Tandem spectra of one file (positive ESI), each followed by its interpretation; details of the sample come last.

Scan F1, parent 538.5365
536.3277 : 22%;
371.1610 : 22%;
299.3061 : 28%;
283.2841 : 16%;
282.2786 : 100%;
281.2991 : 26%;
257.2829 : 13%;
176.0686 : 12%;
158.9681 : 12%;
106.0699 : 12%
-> Best ion formula, uncertain: C34H69N2O2+. What was isolated is the M+1 isotope of that ion. Retention 11.0 min.

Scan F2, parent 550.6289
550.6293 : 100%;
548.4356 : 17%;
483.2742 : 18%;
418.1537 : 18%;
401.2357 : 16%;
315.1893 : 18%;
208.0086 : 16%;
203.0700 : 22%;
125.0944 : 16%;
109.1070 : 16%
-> Best ion formula, uncertain: C38H80N+. Some main peaks are unassigned, so the spectrum may be mixed. Retention 13.1 min.

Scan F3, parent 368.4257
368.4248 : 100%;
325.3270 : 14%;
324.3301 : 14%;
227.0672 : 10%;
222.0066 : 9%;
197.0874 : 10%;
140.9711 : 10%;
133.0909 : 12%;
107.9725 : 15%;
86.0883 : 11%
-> Best ion formula, uncertain: C25H54N+. This scan alone may not settle the call. Retention 13.1 min.

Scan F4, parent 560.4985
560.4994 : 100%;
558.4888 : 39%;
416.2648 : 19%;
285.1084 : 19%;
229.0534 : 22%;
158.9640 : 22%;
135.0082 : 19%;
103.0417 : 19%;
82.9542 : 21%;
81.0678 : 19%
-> The ion is C34H67NNaO3+. This ion alone may not settle the call. Some main peaks are unassigned, so the spectrum may be mixed. Retention 12.9 min.

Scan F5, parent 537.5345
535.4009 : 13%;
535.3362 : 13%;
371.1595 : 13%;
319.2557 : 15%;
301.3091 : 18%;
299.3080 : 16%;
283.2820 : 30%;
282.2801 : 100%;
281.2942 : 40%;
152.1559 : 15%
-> Best ion formula, uncertain: C34H69N2O2+. Retention 10.9 min.

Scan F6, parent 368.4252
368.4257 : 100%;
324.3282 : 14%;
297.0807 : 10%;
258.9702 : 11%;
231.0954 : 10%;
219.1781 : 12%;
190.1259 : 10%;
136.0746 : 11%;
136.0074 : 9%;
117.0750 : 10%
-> Best ion formula, uncertain: C25H54N+. Retention 12.5 min.

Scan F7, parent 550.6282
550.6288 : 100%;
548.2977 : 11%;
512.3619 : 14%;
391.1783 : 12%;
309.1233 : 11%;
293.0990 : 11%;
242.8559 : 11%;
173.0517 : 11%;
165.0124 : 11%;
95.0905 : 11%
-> Best ion formula, uncertain: C38H80N+. Some main peaks are unassigned, so the spectrum may be mixed. Retention 12.5 min.

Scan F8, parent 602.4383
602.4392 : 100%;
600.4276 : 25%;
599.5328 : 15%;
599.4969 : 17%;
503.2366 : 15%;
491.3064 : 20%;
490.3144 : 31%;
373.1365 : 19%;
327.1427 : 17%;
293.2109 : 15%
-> Best ion formula, uncertain: C34H61NNaO6+. This scan alone may not settle the call. Retention 10.5 min.

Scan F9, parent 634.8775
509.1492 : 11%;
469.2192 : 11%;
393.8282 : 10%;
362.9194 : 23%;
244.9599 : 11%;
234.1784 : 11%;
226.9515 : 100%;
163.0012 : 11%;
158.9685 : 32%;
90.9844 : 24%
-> Likely inorganic or metal-containing ion. This scan alone may not settle the call. Confidence 0.78. Retention 13.2 min.

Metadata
Organism: Mus musculus
MS platform: maXis
Genotype: specific pathogen free
Sex: female
Method: extraction ethanol-water (9:1); C18 positive ESI
Extract: ethanol-water (9:1)
Health: healthy
Dataset: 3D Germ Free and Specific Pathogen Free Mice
Tags: mouse
